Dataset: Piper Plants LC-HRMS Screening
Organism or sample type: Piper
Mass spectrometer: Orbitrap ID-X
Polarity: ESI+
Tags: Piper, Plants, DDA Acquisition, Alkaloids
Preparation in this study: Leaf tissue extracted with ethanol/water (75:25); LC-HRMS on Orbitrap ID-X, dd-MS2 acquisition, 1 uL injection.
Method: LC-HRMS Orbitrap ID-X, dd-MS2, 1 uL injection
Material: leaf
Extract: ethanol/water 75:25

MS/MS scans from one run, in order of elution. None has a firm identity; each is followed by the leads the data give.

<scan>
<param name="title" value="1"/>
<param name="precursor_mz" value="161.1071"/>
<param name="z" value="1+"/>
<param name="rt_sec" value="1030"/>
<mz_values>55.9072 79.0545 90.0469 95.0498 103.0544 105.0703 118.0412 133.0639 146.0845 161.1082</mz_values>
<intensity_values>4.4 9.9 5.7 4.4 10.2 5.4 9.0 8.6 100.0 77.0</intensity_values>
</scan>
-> Ion formula probably C10H13N2+. The call may need more than this one scan.
Peak formulas, by exact mass: 161.1082 precursor; 146.0845 C9H10N2+•; 105.0703 C8H9+ (C2H4N2 lost); 103.0544 C8H7+ (C2H6N2 lost); 79.0545 C6H7+ (C4H6N2 lost)
Ranked candidates for C10H12N2 [M+H]+: tolazoline, c1ccc(CC2=NCCN2)cc1 20%; not listed 80%

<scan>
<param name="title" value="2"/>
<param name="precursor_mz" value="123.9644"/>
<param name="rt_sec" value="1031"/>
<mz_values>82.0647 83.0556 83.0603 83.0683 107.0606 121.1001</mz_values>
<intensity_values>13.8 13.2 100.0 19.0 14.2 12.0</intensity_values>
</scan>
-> No confident formula. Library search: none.

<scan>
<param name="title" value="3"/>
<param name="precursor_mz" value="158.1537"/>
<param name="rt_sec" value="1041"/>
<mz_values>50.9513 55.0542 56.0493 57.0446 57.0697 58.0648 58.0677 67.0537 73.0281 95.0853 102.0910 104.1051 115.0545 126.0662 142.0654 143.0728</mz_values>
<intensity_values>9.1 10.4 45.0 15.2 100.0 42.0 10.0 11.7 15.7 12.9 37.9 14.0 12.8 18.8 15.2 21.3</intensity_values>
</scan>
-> Ion C9H20NO+, likely [M+H]+ of C9H19NO; structure open.
Peak formulas, by exact mass: 102.0910 C5H12NO+ (C4H8 lost); 95.0853 C7H11+ (C2H9NO lost); 67.0537 C5H7+ (C4H13NO lost); 58.0648 C3H8N+; 57.0697 C4H9+; 56.0493 C3H6N+; 55.0542 C4H7+

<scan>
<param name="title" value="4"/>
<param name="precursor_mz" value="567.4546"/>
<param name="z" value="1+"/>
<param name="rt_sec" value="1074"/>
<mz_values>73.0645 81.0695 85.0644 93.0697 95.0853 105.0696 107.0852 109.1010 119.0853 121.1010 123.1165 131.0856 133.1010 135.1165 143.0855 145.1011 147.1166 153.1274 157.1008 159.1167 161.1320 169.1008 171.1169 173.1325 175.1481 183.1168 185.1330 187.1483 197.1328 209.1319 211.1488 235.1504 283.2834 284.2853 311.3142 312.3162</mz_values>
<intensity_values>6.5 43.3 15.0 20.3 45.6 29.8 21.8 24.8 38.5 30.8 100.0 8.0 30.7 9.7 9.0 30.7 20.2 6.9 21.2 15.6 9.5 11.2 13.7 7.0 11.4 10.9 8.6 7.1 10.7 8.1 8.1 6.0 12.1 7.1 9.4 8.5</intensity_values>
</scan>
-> By mass alone: 173.1325 C13H17+, 171.1169 C13H15+, 169.1008 C13H13+, 161.1320 C12H17+, 159.1167 C12H15+, 157.1008 C12H13+, 153.1274 C10H17O+, 147.1166 C11H15+, 145.1011 C11H13+, 143.0855 C11H11+, 135.1165 C10H15+, 133.1010 C10H13+, 131.0856 C10H11+, 123.1165 C9H15+, 121.1010 C9H13+, 119.0853 C9H11+, 109.1010 C8H13+, 107.0852 C8H11+, 105.0696 C8H9+, 95.0853 C7H11+, 93.0697 C7H9+, 85.0644 C5H9O+, 81.0695 C6H9+, 73.0645 C4H9O+. Candidate ion formulas, none certain: C41H59O+ 0.41. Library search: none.

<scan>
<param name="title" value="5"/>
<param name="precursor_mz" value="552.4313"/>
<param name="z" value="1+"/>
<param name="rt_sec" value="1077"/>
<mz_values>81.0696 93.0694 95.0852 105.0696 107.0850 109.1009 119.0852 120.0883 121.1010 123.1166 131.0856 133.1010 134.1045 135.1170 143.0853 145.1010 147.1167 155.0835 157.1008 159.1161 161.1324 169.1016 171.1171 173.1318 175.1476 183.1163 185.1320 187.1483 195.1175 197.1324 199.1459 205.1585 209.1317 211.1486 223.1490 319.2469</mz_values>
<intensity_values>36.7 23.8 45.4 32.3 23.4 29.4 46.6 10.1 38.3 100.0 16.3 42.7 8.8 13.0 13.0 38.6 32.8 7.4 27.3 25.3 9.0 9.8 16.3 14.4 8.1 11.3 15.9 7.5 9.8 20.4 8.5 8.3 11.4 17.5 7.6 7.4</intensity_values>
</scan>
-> By mass alone: 173.1318 C13H17+, 171.1171 C13H15+, 161.1324 C12H17+, 159.1161 C12H15+, 157.1008 C12H13+, 147.1167 C11H15+, 145.1010 C11H13+, 143.0853 C11H11+, 135.1170 C10H15+, 133.1010 C10H13+, 131.0856 C10H11+, 123.1166 C9H15+, 121.1010 C9H13+, 119.0852 C9H11+, 109.1009 C8H13+, 107.0850 C8H11+, 105.0696 C8H9+, 95.0852 C7H11+, 93.0694 C7H9+, 81.0696 C6H9+. Candidate ion formulas, none certain: C38H54N3+ 0.15. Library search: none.

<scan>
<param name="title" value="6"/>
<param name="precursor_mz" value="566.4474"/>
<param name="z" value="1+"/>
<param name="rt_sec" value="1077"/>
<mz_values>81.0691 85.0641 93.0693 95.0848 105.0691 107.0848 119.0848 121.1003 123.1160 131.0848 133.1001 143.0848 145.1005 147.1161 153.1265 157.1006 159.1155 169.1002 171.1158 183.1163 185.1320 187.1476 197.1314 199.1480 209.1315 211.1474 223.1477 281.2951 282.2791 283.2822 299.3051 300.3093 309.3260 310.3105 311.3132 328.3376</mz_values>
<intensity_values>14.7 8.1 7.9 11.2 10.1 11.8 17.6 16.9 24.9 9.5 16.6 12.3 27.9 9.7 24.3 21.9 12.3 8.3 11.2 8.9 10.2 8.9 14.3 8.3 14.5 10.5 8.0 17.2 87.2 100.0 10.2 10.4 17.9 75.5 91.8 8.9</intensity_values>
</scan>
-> By mass alone: 169.1002 C13H13+, 157.1006 C12H13+, 147.1161 C11H15+, 145.1005 C11H13+, 143.0848 C11H11+, 131.0848 C10H11+, 119.0848 C9H11+, 107.0848 C8H11+, 105.0691 C8H9+, 95.0848 C7H11+, 93.0693 C7H9+. No confident formula. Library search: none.

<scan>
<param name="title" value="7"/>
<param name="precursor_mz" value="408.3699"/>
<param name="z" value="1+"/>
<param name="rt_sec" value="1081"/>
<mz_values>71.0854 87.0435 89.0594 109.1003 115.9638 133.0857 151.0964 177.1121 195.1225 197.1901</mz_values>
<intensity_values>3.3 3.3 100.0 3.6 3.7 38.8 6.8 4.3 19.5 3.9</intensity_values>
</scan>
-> Tentatively 2-[2-[2-(2-tetradecoxyethoxy)ethoxy]ethoxy]ethanol, CCCCCCCCCCCCCCOCCOCCOCCOCCO or a related isomer (C22H46O5, [M+NH4]+). Likely class: Organooxygen compounds.
Peak formulas, by exact mass: 195.1225 C8H19O5+; 151.0964 C6H15O4+
Ranked candidates for C22H46O5 [M+NH4]+: 2-[2-[2-(2-tetradecoxyethoxy)ethoxy]ethoxy]ethanol, CCCCCCCCCCCCCCOCCOCCOCCOCCO 65%; not listed 35%

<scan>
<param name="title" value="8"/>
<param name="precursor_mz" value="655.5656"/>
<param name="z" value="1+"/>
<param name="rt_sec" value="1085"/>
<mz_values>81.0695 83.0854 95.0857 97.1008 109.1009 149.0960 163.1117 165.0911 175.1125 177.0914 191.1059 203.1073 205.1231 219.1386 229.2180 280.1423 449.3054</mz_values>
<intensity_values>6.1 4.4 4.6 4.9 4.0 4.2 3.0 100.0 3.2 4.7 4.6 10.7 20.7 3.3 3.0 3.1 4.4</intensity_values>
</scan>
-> Ion formula probably C43H75O4+.
Peak formulas, by exact mass: 203.1073 C13H15O2+; 191.1059 C12H15O2+; 177.0914 C11H13O2+; 165.0911 C10H13O2+; 149.0960 C10H13O+; 97.1008 C7H13+; 95.0857 C7H11+; 83.0854 C6H11+; 81.0695 C6H9+

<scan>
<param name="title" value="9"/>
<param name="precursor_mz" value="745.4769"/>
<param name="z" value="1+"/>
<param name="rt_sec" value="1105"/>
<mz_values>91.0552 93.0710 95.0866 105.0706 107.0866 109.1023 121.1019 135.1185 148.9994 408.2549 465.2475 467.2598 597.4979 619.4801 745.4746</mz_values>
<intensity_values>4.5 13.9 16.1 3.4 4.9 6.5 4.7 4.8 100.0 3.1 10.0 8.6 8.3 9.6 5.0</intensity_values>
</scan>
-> Ion formula probably C41H71NaO8P+. Another ion of the same compound would help confirm this.
Peak formulas, by exact mass: 745.4746 precursor; 121.1019 C9H13+

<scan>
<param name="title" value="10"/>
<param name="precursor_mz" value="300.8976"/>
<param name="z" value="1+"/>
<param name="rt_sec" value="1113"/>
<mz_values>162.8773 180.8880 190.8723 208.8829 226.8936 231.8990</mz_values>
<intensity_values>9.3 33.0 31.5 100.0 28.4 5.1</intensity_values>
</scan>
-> Likely inorganic or metal-containing ion.

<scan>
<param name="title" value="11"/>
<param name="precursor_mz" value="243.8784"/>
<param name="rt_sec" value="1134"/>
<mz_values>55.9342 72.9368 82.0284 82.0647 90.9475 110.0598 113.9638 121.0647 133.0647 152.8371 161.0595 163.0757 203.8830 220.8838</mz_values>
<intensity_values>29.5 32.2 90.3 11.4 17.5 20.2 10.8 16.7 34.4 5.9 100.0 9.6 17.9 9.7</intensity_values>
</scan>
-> No confident formula. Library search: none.
